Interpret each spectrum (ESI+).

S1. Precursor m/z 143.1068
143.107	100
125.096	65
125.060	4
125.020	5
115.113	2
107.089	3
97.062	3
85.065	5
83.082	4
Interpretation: Ion C8H15O2+, likely [M+H]+ of C8H14O2; structure open. (p = 0.77). RT = 0.9 min.
Peak formulas, by exact mass: 143.107: C8H15O2+ (precursor) | 125.096: C8H13O+ (loss of H2O) | 85.065: C5H9O+ (loss of C3H6O)

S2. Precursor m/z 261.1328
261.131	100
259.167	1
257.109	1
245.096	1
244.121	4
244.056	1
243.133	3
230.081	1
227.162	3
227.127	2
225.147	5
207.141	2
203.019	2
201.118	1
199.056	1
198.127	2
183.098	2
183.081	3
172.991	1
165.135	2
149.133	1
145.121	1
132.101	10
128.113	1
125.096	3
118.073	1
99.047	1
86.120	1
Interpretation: Low-mass fragments fit 149.133 C11H17+. Formula: undetermined. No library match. RT = 1.0 min

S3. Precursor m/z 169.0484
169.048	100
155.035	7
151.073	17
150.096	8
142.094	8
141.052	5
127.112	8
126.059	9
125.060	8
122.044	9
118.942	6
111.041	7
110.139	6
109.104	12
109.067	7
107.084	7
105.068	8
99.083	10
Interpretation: Ion formula probably C6H10NaO4+. A better scan would help confirm this. RT = 1.0 min

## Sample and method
Study organism: Homo sapiens
Instrument: maXis
Preparation in this study: Skin swabs extracted and analysed by untargeted LC-MS/MS on a maXis QTOF instrument.
Study: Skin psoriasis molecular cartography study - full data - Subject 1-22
